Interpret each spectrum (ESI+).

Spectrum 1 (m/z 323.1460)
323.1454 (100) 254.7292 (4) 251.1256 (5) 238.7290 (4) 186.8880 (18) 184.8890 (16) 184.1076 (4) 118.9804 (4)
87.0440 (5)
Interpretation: Tentative composition C15H24NaO6+. This ion alone may not settle the call. tR 8.8 min.

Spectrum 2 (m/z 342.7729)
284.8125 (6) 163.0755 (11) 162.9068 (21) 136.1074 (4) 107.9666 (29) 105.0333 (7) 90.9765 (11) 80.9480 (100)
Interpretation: Likely inorganic or metal-containing ion. Confidence 0.80. tR 8.8 min.

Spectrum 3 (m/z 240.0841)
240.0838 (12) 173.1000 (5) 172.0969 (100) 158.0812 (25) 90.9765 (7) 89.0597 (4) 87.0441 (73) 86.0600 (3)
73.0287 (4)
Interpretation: Tentative composition C9H15NNaO5+. This ion alone may not settle the call. Confidence 0.89. tR 8.8 min.

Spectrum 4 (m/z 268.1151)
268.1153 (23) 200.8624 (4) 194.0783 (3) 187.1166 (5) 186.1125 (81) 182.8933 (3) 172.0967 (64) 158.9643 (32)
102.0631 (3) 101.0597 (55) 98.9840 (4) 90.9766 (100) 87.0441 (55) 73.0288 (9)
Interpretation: Tentative composition C11H19NNaO5+. This ion alone may not settle the call. Confidence 0.63. tR 8.8 min.

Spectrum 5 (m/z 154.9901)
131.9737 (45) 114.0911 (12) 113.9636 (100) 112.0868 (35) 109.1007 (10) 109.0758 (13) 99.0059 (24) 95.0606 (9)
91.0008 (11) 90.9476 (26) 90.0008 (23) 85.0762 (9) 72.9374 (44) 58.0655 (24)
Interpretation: Probably not a sample metabolite as such: iron adduct ion, FeC4H7N2O+. Confidence 0.95. tR 8.9 min.

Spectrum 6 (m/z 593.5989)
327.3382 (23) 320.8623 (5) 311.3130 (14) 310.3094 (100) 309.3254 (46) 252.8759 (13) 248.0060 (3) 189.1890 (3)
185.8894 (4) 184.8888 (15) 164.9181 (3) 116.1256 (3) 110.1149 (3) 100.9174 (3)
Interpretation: Tentative composition C38H77N2O2+. This spectrum alone may not be enough to confirm it. Confidence 0.65. tR 8.9 min.
Structure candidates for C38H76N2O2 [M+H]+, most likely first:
- 0.39 CCCCCCCCCCCCCCCCCC(=O)NCCNC(=O)CCCCCCCCCCCCCCCCC
- 0.61 none of these

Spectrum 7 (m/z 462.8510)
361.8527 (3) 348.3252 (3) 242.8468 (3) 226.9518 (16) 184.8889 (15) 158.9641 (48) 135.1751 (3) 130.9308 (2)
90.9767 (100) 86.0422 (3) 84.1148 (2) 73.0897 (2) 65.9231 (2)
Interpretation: Probably not a sample metabolite as such: salt cluster ion, C4H8O10Cl2Na6K+. Confidence 0.87. tR 8.9 min.

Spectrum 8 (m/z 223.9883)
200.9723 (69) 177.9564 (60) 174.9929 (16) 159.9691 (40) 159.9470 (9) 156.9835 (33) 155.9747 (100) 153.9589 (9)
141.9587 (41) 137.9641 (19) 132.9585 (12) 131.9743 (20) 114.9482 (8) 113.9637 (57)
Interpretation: Likely inorganic or metal-containing ion. Confidence 0.80. tR 8.9 min.

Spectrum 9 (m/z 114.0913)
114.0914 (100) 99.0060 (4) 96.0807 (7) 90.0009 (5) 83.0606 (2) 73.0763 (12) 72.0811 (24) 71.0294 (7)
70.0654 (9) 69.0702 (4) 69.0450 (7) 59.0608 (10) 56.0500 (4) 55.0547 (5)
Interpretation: Losses from the precursor: H2O to 96.0807, C2H2O to 72.0811, CH3NO to 69.0702. Peaks explained: 96.0807 C6H10N+, 72.0811 C4H10N+, 70.0654 C4H8N+, 69.0702 C5H9+, 56.0500 C3H6N+, 55.0547 C4H7+. Likely formula C6H11NO ([M+H]+, ion C6H12NO+). Confidence 0.76. tR 8.9 min.
Structure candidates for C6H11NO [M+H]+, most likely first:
- 0.24 Caprolactam, OC1=NCCCCC1
- 0.07 3-iminohexan-2-one, CCCC(=N)C(C)=O
- 0.04 4-iminohexan-2-one, CCC(=N)CC(C)=O
- 0.65 none of these

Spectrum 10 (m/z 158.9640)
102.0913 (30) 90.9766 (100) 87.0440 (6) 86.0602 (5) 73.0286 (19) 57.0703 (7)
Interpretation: Likely inorganic or metal-containing ion. This scan alone may not settle the call. Confidence 0.78. tR 8.9 min.

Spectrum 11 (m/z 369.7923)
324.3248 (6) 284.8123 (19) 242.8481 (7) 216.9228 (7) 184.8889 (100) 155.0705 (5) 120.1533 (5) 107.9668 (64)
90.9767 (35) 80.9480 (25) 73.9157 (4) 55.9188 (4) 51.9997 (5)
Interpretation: Likely inorganic or metal-containing ion. Confidence 0.80. tR 9.0 min.

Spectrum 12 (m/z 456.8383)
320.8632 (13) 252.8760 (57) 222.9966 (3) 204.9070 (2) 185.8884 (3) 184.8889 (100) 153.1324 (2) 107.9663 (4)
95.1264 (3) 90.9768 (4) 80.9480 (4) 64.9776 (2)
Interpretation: Likely inorganic or metal-containing ion. Confidence 0.80. tR 9.0 min.

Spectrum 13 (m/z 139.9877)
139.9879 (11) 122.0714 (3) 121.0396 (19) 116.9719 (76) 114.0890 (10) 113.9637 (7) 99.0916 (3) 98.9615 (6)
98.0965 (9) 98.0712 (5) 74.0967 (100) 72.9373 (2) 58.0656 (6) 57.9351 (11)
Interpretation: Unknown. tR 9.0 min.

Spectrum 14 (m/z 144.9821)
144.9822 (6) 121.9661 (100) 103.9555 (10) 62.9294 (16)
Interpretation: Likely inorganic or metal-containing ion. Confidence 0.80. tR 9.0 min.

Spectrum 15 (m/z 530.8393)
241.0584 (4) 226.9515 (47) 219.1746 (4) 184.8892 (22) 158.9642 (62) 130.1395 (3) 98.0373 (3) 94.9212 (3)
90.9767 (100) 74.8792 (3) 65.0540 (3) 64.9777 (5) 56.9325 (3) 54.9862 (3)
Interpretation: Probably not a sample metabolite as such: salt cluster ion, C5H9O12Cl2Na7K+. Confidence 0.85. tR 9.0 min.

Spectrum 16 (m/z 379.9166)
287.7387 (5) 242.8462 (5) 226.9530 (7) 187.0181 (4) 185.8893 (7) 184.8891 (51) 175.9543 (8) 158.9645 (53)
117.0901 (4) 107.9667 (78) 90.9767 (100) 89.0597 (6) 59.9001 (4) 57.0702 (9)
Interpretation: Likely inorganic or metal-containing ion. Confidence 0.80. tR 9.0 min.

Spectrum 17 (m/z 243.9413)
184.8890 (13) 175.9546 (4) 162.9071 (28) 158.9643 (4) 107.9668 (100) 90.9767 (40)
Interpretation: Likely inorganic or metal-containing ion. Confidence 0.80. tR 9.0 min.

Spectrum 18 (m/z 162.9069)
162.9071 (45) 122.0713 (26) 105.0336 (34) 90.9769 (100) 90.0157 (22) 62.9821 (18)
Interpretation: Likely inorganic or metal-containing ion. This scan alone may not settle the call. Confidence 0.78. tR 9.0 min.

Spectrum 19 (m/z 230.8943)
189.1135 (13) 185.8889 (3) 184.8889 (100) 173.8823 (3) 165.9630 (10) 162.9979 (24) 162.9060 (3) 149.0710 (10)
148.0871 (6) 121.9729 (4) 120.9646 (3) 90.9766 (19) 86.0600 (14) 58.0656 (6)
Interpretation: Losses from the precursor: CH2O2 to 184.8889. tR 9.0 min.

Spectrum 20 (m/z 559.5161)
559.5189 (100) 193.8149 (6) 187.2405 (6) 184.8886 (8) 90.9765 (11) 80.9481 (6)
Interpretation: Likely inorganic or metal-containing ion. Confidence 0.65. tR 9.1 min.

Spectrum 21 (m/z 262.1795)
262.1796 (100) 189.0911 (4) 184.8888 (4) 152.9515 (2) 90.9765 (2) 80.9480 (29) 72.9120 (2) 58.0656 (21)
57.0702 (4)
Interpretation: Composition C16H24NO2+; not identified further. This scan alone may not settle the call. tR 9.1 min.

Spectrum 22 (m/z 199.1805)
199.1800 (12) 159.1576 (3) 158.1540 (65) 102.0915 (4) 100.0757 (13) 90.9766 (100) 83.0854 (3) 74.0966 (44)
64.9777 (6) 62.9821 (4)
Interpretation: Tentative composition C11H23N2O+. Confidence 0.89. tR 9.1 min.

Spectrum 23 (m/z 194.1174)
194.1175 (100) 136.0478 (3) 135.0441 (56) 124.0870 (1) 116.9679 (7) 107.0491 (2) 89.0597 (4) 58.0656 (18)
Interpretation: Losses from the precursor: C3H9N to 135.0441. [M]+ of C11H16NO2; best candidate, uncertain: (4-carboxyphenyl)methyl-trimethylazanium, C[N+](C)(C)Cc1ccc(C(=O)O)cc1. Confidence 0.57. tR 9.1 min.
Structure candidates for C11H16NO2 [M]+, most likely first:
- 0.57 (4-carboxyphenyl)methyl-trimethylazanium, C[N+](C)(C)Cc1ccc(C(=O)O)cc1
- 0.06 (3-carboxyphenyl)methyl-trimethylazanium, C[N+](C)(C)Cc1cccc(C(=O)O)c1
- 0.37 none of these

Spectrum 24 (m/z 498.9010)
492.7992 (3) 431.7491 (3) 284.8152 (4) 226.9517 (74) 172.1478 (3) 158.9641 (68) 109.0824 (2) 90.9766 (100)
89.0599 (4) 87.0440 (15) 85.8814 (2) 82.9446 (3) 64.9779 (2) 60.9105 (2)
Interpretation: Probably not a sample metabolite as such: salt cluster ion, C7H3O10F6Na6+. Confidence 0.96. tR 9.1 min.

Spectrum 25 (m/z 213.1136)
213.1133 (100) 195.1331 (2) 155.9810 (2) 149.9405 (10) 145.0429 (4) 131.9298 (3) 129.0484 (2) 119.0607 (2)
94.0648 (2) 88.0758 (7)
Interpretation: Tentative composition C12H13N4+. This scan alone may not settle the call. tR 9.1 min.

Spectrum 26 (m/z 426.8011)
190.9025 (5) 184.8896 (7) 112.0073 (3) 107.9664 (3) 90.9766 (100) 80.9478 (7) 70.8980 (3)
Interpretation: Likely inorganic or metal-containing ion. This scan alone may not settle the call. Confidence 0.52. tR 9.1 min.

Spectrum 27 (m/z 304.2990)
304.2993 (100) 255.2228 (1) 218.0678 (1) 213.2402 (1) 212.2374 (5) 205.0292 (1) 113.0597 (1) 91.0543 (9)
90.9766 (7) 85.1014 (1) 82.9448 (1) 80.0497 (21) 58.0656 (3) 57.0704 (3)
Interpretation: [M]+ of C21H38N; a weak lead is Benzododecinium, CCCCCCCCCCCC[N+](C)(C)Cc1ccccc1 or something close to it. Confidence 0.52. tR 9.1 min.
Structure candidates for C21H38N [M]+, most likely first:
- 0.52 Benzododecinium, CCCCCCCCCCCC[N+](C)(C)Cc1ccccc1
- 0.10 Cetylpyridinium, CCCCCCCCCCCCCCCC[n+]1ccccc1
- 0.38 none of these

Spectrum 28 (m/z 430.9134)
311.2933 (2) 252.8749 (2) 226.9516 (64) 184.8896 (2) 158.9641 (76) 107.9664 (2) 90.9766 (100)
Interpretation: Probably not a sample metabolite as such: salt cluster ion, C6H6O12Na7+. Confidence 0.84. tR 9.2 min.

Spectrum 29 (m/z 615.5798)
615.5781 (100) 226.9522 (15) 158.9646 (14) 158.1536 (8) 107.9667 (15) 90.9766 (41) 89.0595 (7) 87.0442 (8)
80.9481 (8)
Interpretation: Likely inorganic or metal-containing ion. Confidence 0.80. tR 9.2 min.

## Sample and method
Species: Mus musculus
Instrument: Q Exactive
Preparation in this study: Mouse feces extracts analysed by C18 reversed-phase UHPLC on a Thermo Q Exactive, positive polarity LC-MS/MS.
This injection: medium: high-fat diet; material: feces
Project: SEED - Fpr1
Keywords: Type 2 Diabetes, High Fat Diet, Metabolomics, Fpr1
